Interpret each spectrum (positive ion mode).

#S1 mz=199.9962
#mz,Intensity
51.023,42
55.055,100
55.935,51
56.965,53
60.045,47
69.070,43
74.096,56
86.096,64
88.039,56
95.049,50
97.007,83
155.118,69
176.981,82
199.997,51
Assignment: Small ions: 88.039 C3H6NO2+, 60.045 C2H6NO+. Observed at 161 s.

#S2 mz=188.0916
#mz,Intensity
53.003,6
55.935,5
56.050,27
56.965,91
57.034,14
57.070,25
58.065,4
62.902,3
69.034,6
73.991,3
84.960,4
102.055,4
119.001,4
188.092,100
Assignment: Precursor loses C5H8O4 to 56.050. Small ions: 69.034 C4H5O+, 57.070 C4H9+, 57.034 C3H5O+, 56.050 C3H6N+. Observed at 122 s.

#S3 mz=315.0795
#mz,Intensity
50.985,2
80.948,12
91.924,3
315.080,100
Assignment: Best ion formula, uncertain: C10H16N2NaO8+. A better scan would help confirm this. Observed at 69 s.

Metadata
Sample origin: Homo sapiens
MS platform: Q Exactive
Sample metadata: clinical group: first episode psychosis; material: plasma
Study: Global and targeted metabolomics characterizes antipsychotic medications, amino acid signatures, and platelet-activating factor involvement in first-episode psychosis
